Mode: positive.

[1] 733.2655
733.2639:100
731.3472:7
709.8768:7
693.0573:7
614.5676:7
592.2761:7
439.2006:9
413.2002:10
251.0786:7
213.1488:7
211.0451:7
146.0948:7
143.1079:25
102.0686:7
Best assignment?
No confident formula. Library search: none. Elutes at 4.4 min.

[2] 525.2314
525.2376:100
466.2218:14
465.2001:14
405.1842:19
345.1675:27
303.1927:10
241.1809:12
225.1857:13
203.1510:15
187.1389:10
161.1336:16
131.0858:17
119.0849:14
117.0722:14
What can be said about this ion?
Mass differences fit C6H12O6 to 345.1675. Small ions: 131.0858 C10H11+, 119.0849 C9H11+. No confident formula. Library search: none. Elutes at 4.8 min.

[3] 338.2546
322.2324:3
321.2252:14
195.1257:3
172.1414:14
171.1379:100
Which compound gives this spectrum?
Likely 2-[2-[2-(2-hydroxyethoxy)ethoxy]ethoxy]ethyl octanoate, CCCCCCCC(=O)OCCOCCOCCOCCO (C16H32O6, [M+NH4]+). Class: Fatty Acyls. Elutes at 4.8 min.
Peaks:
- m/z 321.2252 C16H33O6+ loss of NH3
- m/z 171.1379 C10H19O2+
Candidates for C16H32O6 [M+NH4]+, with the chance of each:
- 0.70 2-[2-[2-(2-hydroxyethoxy)ethoxy]ethoxy]ethyl octanoate, CCCCCCCC(=O)OCCOCCOCCOCCO
- 0.04 CCCCC(CC)C(=O)OCCOCCOCCOCCO
- 0.26 none of these

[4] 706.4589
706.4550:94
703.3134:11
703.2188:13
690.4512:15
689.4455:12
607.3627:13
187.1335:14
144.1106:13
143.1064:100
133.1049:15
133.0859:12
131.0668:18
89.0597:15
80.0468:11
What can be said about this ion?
Ion formula probably C32H68NO15+. This scan alone may not settle the call. Elutes at 4.4 min.
Peaks:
- m/z 706.4550 precursor
- m/z 187.1335 C10H19O3+
- m/z 143.1064 C8H15O2+
- m/z 89.0597 C4H9O2+

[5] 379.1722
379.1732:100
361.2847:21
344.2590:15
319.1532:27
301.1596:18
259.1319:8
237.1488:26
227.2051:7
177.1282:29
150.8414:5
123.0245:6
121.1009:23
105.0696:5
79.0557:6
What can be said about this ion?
Ion formula probably C18H28NaO7+. Elutes at 4.6 min.

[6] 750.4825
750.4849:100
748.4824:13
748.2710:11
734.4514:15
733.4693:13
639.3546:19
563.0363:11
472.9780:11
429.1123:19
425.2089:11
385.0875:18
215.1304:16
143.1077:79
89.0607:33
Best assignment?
Ion formula probably C34H72NO16+. This scan alone may not settle the call. Elutes at 4.4 min.

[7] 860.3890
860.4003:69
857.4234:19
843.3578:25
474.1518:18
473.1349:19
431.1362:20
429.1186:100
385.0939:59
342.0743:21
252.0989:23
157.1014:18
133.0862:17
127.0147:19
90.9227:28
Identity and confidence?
Mass differences fit NH3 to 843.3578. Small ions: 157.1014 C12H13+. No confident formula. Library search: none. Elutes at 4.5 min.

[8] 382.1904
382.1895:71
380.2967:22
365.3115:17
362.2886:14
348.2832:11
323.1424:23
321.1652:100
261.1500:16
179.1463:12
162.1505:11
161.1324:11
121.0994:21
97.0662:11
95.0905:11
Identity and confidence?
Small ions: 161.1324 C12H17+. No confident formula. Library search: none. Elutes at 4.7 min.

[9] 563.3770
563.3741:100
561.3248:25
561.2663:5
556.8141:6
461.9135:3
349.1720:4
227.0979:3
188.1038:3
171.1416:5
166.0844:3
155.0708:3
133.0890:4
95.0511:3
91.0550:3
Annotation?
Ion formula probably C27H56NaO10+. Another ion of the same compound would help confirm this. Elutes at 4.7 min.

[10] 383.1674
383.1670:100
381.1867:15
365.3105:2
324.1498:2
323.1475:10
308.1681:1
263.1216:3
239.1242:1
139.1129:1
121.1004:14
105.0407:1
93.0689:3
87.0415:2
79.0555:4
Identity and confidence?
Ion formula probably C17H28NaO8+. This scan alone may not settle the call. Elutes at 4.6 min.

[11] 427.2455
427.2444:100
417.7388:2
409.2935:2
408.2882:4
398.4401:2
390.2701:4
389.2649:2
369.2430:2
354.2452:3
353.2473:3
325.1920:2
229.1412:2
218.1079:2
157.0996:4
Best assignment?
Ion formula probably C24H36NaO5+. Another ion of the same compound would help confirm this. Elutes at 4.4 min.

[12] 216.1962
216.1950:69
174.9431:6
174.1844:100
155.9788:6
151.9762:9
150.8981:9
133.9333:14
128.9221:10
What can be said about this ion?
Ion formula probably C12H26NO2+. Elutes at 4.5 min.
Peaks:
- m/z 216.1950 precursor
- m/z 174.1844 C10H24NO+ loss of C2H2O
Candidates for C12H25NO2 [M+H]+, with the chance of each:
- 0.18 4-(hexylamino)butyl acetate, CCCCCCNCCCCOC(C)=O
- 0.82 none of these

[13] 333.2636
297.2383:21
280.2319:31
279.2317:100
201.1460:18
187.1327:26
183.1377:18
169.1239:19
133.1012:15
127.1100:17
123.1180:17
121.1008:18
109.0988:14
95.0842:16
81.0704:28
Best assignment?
Ion C18H37O5+, likely [M+H]+ of C18H36O5; structure open. This scan alone may not settle the call. Elutes at 4.7 min.
Peaks:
- m/z 279.2317 C18H31O2+ loss of 3 H2O
- m/z 187.1327 C10H19O3+
- m/z 183.1377 C11H19O2+
- m/z 121.1008 C9H13+
- m/z 81.0704 C6H9+

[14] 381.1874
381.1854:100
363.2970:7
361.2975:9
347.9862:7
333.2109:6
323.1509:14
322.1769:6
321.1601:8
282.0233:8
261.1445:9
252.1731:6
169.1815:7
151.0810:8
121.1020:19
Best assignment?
Ion formula probably C18H30NaO7+. This scan alone may not settle the call. Elutes at 4.7 min.

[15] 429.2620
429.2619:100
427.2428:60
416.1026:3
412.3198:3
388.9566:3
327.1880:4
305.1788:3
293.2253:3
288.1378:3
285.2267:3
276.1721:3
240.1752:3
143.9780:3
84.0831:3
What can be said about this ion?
Ion formula probably C24H38NaO5+. This scan alone may not settle the call. Elutes at 4.4 min.

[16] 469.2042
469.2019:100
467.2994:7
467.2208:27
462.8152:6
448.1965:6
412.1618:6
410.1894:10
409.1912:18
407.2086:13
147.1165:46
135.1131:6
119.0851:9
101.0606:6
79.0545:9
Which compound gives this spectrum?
Ion formula probably C21H34NaO10+. Elutes at 4.8 min.

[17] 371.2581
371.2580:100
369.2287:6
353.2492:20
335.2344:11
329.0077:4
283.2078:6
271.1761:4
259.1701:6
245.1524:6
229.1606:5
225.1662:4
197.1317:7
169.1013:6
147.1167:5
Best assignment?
The ion is C24H35O3+. Elutes at 4.6 min.

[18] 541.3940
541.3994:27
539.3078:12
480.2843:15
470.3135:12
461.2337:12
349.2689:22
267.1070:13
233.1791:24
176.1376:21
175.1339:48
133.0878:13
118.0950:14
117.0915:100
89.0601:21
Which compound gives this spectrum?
Likely PPG (9), CC(O)COC(C)COC(C)COC(C)COC(C)COC(C)COC(C)COC(C)COC(C)CO (C27H56O10, [M+H]+). Elutes at 4.7 min.

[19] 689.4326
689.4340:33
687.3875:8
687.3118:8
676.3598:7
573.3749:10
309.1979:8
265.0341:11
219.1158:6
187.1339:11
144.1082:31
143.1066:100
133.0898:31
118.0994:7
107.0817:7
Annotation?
Ion formula probably C32H65O15+. Another ion of the same compound would help confirm this. Elutes at 4.4 min.
Peaks:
- m/z 689.4340 precursor
- m/z 265.0341 C12H9O7+
- m/z 219.1158 C17H15+
- m/z 143.1066 C8H15O2+

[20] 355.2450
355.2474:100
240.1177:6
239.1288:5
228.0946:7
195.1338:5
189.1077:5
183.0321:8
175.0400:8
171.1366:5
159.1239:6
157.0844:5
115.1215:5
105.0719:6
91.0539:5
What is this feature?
Ion formula probably C18H36NaO5+. Another ion of the same compound would help confirm this. Elutes at 4.7 min.

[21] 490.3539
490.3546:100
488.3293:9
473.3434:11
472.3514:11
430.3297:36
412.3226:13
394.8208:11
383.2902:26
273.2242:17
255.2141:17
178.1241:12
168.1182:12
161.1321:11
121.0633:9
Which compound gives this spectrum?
Ion formula probably C29H48NO5+. Elutes at 4.4 min.

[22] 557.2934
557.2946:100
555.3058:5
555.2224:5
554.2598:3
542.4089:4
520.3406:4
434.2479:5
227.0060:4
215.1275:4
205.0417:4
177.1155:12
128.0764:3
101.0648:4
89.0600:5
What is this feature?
Small ions: 89.0600 C4H9O2+. No confident formula. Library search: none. Elutes at 4.7 min.

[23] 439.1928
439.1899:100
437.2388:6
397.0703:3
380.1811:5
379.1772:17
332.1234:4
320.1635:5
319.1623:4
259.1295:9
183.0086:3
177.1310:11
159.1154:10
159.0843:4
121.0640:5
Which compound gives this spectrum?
Ion formula probably C20H32NaO9+. This scan alone may not settle the call. Elutes at 4.5 min.

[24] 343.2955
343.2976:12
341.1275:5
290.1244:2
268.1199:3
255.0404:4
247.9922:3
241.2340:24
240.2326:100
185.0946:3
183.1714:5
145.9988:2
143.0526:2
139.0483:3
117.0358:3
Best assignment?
The ion is C19H39N2O3+. Class: Carboxylic acids and derivatives. This scan alone may not settle the call. Elutes at 4.7 min.
Peaks:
- m/z 343.2976 precursor
- m/z 240.2326 C15H30NO+

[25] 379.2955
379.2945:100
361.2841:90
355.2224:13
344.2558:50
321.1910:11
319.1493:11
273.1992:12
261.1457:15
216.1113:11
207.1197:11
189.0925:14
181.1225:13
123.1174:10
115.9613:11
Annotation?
Ion formula probably C22H39N2O3+. Elutes at 4.7 min.

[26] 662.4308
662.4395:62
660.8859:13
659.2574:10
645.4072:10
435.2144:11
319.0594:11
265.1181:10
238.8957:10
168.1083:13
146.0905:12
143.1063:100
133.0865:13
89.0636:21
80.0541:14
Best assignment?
No confident formula. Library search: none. Elutes at 4.4 min.

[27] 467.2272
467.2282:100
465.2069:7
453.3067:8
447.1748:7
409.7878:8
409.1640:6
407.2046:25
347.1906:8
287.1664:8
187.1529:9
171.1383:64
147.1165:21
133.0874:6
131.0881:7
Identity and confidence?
Mass differences fit C2H4O2 to 407.2046. Small ions: 171.1383 C10H19O2+, 147.1165 C11H15+. No confident formula. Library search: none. Elutes at 4.9 min.

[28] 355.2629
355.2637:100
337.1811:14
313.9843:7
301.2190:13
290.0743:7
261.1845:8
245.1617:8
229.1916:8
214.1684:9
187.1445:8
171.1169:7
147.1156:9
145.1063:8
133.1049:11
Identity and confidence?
Ion formula probably C24H35O2+. Elutes at 4.6 min.

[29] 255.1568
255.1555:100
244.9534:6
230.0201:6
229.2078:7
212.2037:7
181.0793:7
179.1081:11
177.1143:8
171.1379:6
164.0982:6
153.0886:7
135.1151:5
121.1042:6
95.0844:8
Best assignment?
The ion is C12H24NaO4+. This scan alone may not settle the call. Elutes at 4.7 min.

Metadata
Organism: Homo sapiens
Instrument: maXis impact HD
Sample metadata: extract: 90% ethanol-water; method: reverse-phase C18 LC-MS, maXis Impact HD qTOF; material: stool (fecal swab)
Study: American Gut Phase 1 - Metabolomics
